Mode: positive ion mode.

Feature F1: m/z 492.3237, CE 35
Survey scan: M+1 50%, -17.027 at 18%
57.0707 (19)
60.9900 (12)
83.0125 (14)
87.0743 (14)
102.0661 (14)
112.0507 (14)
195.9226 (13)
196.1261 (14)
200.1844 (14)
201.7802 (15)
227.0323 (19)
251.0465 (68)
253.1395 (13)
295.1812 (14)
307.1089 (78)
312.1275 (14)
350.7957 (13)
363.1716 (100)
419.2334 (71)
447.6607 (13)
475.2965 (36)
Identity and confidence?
Tentative composition C28H47NO4P+. This scan alone may not settle the call. Retention time: 3.1 min.

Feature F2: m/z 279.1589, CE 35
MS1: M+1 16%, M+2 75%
57.0707 (11) [C4H9+]
60.9384 (7)
76.9285 (8)
87.0737 (7)
149.0234 (100) [C8H5O3+ (loss of C8H18O)]
167.0345 (8) [C8H7O4+ (loss of C8H16)]
Annotation?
Tentatively MEHP, CCCCC(CC)COC(=O)c1ccccc1C(=O)O or a related isomer (C16H22O4, [M+H]+). Retention time: 3.1 min.
Structure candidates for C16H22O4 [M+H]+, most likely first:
  MEHP, CCCCC(CC)COC(=O)c1ccccc1C(=O)O: 0.32
  Octyl hydrogen phthalate, CCCCCCCCOC(=O)c1ccccc1C(=O)O: 0.04
  none of these: 0.64

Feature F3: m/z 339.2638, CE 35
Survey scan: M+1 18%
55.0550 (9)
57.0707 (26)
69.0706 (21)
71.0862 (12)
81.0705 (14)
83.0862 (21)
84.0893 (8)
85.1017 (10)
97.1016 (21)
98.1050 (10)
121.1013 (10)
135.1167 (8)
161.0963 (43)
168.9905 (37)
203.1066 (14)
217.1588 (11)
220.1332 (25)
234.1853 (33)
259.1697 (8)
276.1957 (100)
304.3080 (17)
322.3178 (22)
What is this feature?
Low-mass fragments fit 121.1013 C9H13+, 97.1016 C7H13+, 85.1017 C6H13+, 81.0705 C6H9+, 71.0862 C5H11+. No confident formula. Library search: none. Retention time: 3.2 min.

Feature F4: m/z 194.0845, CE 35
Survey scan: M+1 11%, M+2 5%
58.0658 (2)
71.0736 (7)
72.0814 (68) [C4H10N+ (loss of C3H6O3S)]
123.0112 (21) [C3H7O3S+ (loss of C4H9N)]
135.0441 (7)
141.0214 (4)
147.0804 (12)
194.0846 (100) [C7H16NO3S+ precursor]
What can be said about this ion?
Tentative composition C7H16NO3S+. Retention time: 3.2 min.

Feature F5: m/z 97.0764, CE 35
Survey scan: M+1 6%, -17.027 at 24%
56.0502 (3) [C3H6N+ (loss of C2H3N)]
70.0659 (5) [C4H8N+ (loss of HCN)]
78.0305 (1)
97.0765 (100) [C5H9N2+ precursor]
What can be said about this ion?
Tentative composition C5H9N2+. Retention time: 3.2 min.

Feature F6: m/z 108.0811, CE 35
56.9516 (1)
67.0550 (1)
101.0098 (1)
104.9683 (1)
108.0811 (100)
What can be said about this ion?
Tentative composition C7H10N+. This scan alone may not settle the call. The spectrum may be mixed. Retention time: 3.2 min.

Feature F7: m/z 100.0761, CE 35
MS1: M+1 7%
55.0550 (2) [C4H7+ (loss of CH3NO)]
57.0707 (1) [C4H9+ (loss of HNCO)]
58.0295 (3) [C2H4NO+ (loss of C3H6)]
58.0659 (1) [C3H8N+ (loss of C2H2O)]
62.9455 (1)
69.0342 (2) [C4H5O+ (loss of CH5N)]
72.0451 (6) [C3H6NO+ (loss of C2H4)]
72.0815 (1) [C4H10N+ (loss of CO)]
73.9502 (1)
74.0408 (1)
82.0658 (3) [C5H8N+ (loss of H2O)]
83.0246 (1)
83.0498 (1) [C5H7O+ (loss of NH3)]
83.0862 (3)
92.9728 (1)
100.0761 (100) [C5H10NO+ precursor]
Which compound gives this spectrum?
Likely formula C5H9NO ([M+H]+, ion C5H10NO+). Retention time: 3.2 min.
Structure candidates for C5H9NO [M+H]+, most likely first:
  Butyl isocyanate, CCCCN=C=O: 0.16
  4-ethylazetidin-2-one, CCC1CC(=O)N1: 0.07
  none of these: 0.77

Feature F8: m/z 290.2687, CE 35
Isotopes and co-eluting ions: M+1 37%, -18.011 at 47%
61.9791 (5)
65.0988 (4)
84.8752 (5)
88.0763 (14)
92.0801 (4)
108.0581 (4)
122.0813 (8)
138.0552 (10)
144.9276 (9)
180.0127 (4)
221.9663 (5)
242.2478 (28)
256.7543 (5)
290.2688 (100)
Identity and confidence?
Tentative composition C16H36NO3+. This scan alone may not settle the call. Retention time: 3.3 min.

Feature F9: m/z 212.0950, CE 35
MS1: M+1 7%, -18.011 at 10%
58.0659 (1) [C3H8N+ (loss of C4H10O4S)]
59.0499 (1) [C3H7O+ (loss of C4H11NO3S)]
72.0815 (5) [C4H10N+ (loss of C3H8O4S)]
90.0919 (10) [C4H12NO+ (loss of C3H6O3S)]
123.0112 (9) [C3H7O3S+ (loss of C4H11NO)]
141.0217 (1) [C3H9O4S+ (loss of C4H9N)]
168.0689 (4) [C5H14NO3S+ (loss of C2H4O)]
212.0950 (100) [C7H18NO4S+ precursor]
Best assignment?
Composition C7H18NO4S+; not identified further. Retention time: 3.3 min.
Structure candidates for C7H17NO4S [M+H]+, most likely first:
  C[N+](C)(CCO)CCCS(=O)(=O)[O-]: 0.30
  none of these: 0.70

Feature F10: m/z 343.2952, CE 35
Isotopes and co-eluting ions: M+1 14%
183.1745 (5) [C12H23O+ (loss of C7H16N2O2)]
214.0813 (18)
240.2321 (100) [C15H30NO+ (loss of C4H9NO2)]
Which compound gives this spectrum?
Composition C19H39N2O3+; not identified further. Retention time: 3.3 min.
Structure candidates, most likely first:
  Lauramidopropyl betaine, CCCCCCCCCCCC(=O)NCCC[N+](C)(C)CC(=O)[O-] as [M+H]+: 0.30
  acetyloxy-[3-(dodecanoylamino)propyl]-dimethylazanium, CCCCCCCCCCCC(=O)NCCC[N+](C)(C)OC(C)=O as [M]+: 0.05
  none of these: 0.65

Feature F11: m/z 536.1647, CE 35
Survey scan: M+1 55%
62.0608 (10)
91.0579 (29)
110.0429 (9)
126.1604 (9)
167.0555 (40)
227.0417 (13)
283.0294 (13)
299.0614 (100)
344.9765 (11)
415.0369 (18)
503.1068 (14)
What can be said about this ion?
Likely siloxane background ion. Retention time: 3.3 min.

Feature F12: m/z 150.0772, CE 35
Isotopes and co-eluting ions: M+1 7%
94.0405 (1) [C4H4N3+ (loss of C2H4N2)]
123.0667 (1) [C5H7N4+ (loss of HCN)]
150.0774 (100) [C6H8N5+ precursor]
Annotation?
[M+H]+ of C6H7N5; best candidate, uncertain: CNc1ncnc2nc[nH]c12. Retention time: 3.3 min.
Structure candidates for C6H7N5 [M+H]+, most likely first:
  CNc1ncnc2nc[nH]c12: 0.57
  3-methyladenine, Cn1cnc(N)c2ncnc1-2: 0.08
  none of these: 0.35

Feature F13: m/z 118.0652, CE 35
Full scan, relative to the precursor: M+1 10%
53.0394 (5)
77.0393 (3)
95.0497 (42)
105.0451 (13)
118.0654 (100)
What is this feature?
Tentative composition C8H8N+. Retention time: 3.3 min.

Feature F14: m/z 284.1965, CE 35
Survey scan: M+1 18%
55.9517 (5)
82.0895 (6)
88.0762 (8) [C4H10NO+ (loss of C10H16N2O2)]
147.9192 (6)
150.1535 (7)
193.1335 (24) [C11H17N2O+ (loss of C3H9NO2)]
214.0979 (10)
218.0790 (36)
221.1279 (10)
239.1389 (100) [C12H19N2O3+ (loss of C2H7N)]
284.1968 (12) [C14H26N3O3+ precursor]
Annotation?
Tentative composition C14H26N3O3+. Retention time: 3.4 min.

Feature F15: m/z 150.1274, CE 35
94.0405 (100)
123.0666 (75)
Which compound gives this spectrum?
Composition C10H16N+; not identified further. This scan alone may not settle the call. The spectrum may be mixed. Retention time: 3.4 min.

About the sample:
Instrument: Q Exactive
Method: HILIC positive mode DDA
Run type: standard
Material: standard mix of compounds in water
Sample: sample source: Standards; chromatography: HILIC; SeQuant ZIC- pHILIC (150 x 2.1mm,5um)
Title: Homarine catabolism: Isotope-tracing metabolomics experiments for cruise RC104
